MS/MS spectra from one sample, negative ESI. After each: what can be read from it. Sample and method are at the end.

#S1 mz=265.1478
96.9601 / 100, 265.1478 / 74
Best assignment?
Likely Dodecyl sulfate, CCCCCCCCCCCCOS(=O)(=O)O or a close isomer (C12H26O4S, [M-H]-). Likely class: Organic sulfuric acids and derivatives. (p = 0.71). CE 27.5.
Structure candidates for C12H26O4S [M-H]-, most likely first: Dodecyl sulfate, CCCCCCCCCCCCOS(=O)(=O)O: 71% | something else: 29%
Peak assignments: 96.9601: HO4S- (C12H24 lost) | 265.1478: precursor

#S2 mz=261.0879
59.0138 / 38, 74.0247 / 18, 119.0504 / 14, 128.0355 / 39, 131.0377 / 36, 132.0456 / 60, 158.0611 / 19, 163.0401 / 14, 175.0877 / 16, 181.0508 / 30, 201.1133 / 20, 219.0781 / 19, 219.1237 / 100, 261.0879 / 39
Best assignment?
Ion C13H13N2O4-, likely [M-H]- of C13H14N2O4; structure open. Likely class: Carboxylic acids and derivatives. (p = 0.94). CE 27.5.
Structure candidates for C13H14N2O4 [M-H]-, most likely first: 2-acetamido-3-(2-oxo-1,3-dihydroindol-3-yl)propanoic acid, CC(=O)NC(CC1C(=O)Nc2ccccc21)C(=O)O: 10% | CC(=O)N1C(C(=O)O)CC2(O)c3ccccc3NC12: 9% | something else: 81%
Peak assignments: 59.0138: C2H3O2- | 74.0247: C2H4NO2- (C11H9NO2 lost) | 119.0504: C8H7O- (C5H6N2O3 lost) | 128.0355: C5H6NO3- (C8H7NO lost) | 131.0377: C8H5NO-• | 132.0456: C8H6NO- (C5H7NO3 lost) | 158.0611: C10H8NO- (C3H5NO3 lost) | 163.0401: C9H7O3- (C4H6N2O lost) | 175.0877: C10H11N2O- (C3H2O3 lost) | 181.0508: C9H9O4- (C4H4N2 lost) | 219.0781: C11H11N2O3- (C2H2O lost) | 261.0879: precursor

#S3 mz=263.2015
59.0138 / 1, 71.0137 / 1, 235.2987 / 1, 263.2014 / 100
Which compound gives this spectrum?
Tentative composition C17H27O2-. (p = 0.80). CE 27.5.
Structure candidates for C17H28O2 [M-H]-, most likely first: 5,9,13-trimethyltetradeca-4,8,12-trienoic acid, CC(C)=CCCC(C)=CCCC(C)=CCCC(=O)O: 14% | something else: 86%
Peak assignments: 59.0138: C2H3O2- | 71.0137: C3H3O2- (C14H24 lost) | 263.2014: precursor

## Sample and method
Organism listed for the study: Euonymus alatus
Acquired on: Q Exactive
Data set: Reference metabolome of Euonymus alatus, several tissues, redundant spectra removed
